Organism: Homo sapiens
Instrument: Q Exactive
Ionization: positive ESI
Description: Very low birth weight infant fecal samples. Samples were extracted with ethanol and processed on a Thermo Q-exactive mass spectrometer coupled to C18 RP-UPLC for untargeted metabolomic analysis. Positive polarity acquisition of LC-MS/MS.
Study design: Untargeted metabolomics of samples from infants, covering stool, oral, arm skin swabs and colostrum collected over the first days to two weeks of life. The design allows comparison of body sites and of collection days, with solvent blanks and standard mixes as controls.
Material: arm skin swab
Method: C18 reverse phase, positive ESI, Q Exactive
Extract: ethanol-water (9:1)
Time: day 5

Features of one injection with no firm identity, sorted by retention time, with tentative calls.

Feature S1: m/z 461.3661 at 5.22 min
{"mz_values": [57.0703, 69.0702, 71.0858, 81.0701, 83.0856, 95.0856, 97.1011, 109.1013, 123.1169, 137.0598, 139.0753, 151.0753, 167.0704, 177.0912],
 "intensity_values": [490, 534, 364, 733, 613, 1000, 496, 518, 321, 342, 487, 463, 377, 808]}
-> Formula candidates: C26H53O4S+ 0.66. The first would be C26H52O4S as [M+H]+. Assuming C26H53O4S+: assigned ions: 151.0753 C9H11O2+, 139.0753 C8H11O2+, 137.0598 C8H9O2+, 123.1169 C9H15+, 109.1013 C8H13+, 97.1011 C7H13+, 95.0856 C7H11+, 83.0856 C6H11+, 81.0701 C6H9+, 71.0858 C5H11+, 69.0702 C5H9+, 57.0703 C4H9+.

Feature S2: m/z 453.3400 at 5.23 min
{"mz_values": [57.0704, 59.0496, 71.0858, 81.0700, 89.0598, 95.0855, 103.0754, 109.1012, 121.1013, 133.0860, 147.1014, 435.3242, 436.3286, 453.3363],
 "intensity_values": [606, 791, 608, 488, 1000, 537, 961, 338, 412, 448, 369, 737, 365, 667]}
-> By mass alone: 109.1012 C8H13+, 95.0855 C7H11+, 89.0598 C4H9O2+, 81.0700 C6H9+, 71.0858 C5H11+, 59.0496 C3H7O+, 57.0704 C4H9+. Commonly read as 89.0598 (polyethylene glycol unit), though other structures fit. Formula candidates: C23H49O8+ 0.10.

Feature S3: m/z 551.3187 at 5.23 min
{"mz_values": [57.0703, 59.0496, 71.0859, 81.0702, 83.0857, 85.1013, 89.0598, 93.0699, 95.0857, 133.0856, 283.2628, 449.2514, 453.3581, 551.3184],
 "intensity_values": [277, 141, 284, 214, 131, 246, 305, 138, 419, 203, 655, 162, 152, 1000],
 "ion": ["C4H9+", "C3H7O+", "C5H11+", "C6H9+", "C6H11+", "C6H13+", "C4H9O2+", "C7H9+", "C7H11+", "C6H13O3+", "C18H35O2+", "", "", "C28H48NaO9+ (precursor)"]}
-> Likely formula C28H48O9 ([M+Na]+, ion C28H48NaO9+). Estimated probability 0.71.

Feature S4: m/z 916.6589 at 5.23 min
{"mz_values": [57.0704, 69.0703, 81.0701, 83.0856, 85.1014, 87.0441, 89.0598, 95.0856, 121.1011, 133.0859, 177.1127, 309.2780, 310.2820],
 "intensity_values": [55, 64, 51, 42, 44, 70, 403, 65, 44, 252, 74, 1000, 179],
 "ion": ["C4H9+", "C5H9+", "C6H9+", "C6H11+", "C6H13+", "C4H7O2+", "C4H9O2+", "C7H11+", "", "C6H13O3+", "C8H17O4+", "C20H37O2+", ""]}
-> [M+NH4]+ of C46H90O16; probably CCCCCCCCC=CCCCCCCCC(=O)OCCOCCOCCOCCOCCOCCOCCOCCOCCOCCOCCOCCOCCOCCO or a near isomer. Estimated probability 0.73.
Chance of each structure for C46H90O16 [M+NH4]+: CCCCCCCCC=CCCCCCCCC(=O)OCCOCCOCCOCCOCCOCCOCCOCCOCCOCCOCCOCCOCCOCCO, p=0.73 | other, p=0.27

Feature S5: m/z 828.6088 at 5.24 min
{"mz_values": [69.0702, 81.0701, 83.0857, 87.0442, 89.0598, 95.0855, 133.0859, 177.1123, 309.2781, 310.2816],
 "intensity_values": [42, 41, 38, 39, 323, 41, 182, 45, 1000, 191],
 "ion": ["C5H9+", "C6H9+", "", "", "C4H9O2+", "C7H11+", "C6H13O3+", "C8H17O4+", "C20H37O2+", ""]}
-> Tentatively CCCCCCCCC=CCCCCCCCC(=O)OCCOCCOCCOCCOCCOCCOCCOCCOCCOCCOCCOCCO or a related isomer (C42H82O14, [M+NH4]+). Estimated probability 0.69.
Chance of each structure for C42H82O14 [M+NH4]+: CCCCCCCCC=CCCCCCCCC(=O)OCCOCCOCCOCCOCCOCCOCCOCCOCCOCCOCCOCCO, p=0.69 | other, p=0.31

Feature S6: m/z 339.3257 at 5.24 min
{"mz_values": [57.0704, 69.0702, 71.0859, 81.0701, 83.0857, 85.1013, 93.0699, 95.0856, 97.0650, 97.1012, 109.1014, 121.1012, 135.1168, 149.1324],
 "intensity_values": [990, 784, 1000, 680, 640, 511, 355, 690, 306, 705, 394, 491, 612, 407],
 "ion": ["C4H9+", "C5H9+", "C5H11+", "C6H9+", "C6H11+", "C6H13+", "C7H9+", "C7H11+", "C6H9O+", "C7H13+", "C8H13+", "", "C10H15+", "C11H17+"]}
-> Tentatively 8-hydroxydocosanoic acid, CCCCCCCCCCCCCCC(O)CCCCCCC(=O)O or a related isomer (C22H44O3, [M+H-H2O]+). Likely class: Fatty Acyls. Estimated probability 0.51.

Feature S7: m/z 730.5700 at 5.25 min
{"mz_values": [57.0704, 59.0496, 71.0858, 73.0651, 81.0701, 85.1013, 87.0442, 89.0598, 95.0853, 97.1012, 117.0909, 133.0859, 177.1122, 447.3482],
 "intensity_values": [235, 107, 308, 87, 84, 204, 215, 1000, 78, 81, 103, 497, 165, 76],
 "ion": ["C4H9+", "C3H7O+", "C5H11+", "C4H9O+", "C6H9+", "C6H13+", "C4H7O2+", "C4H9O2+", "C7H11+", "C7H13+", "C6H13O2+", "C6H13O3+", "C8H17O4+", ""]}
-> Tentative composition C37H80NO12+. Estimated probability 0.58.
Chance of each structure for C37H76O12 [M+NH4]+: CCCCCCCCCCCCCCCOCCOCCOCCOCCOCCOCCOCCOCCOCCOCCOCCO, p=0.50 | other, p=0.50

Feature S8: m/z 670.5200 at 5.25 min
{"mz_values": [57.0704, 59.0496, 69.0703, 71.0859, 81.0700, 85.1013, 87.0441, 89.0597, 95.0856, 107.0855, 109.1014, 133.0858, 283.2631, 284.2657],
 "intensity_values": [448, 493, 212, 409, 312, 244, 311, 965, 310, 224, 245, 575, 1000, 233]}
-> By mass alone: 109.1014 C8H13+, 107.0855 C8H11+, 95.0856 C7H11+, 89.0597 C4H9O2+, 87.0441 C4H7O2+, 85.1013 C6H13+, 81.0700 C6H9+, 71.0859 C5H11+, 69.0703 C5H9+, 59.0496 C3H7O+, 57.0704 C4H9+. Commonly read as 89.0597 (polyethylene glycol unit), though other structures fit.
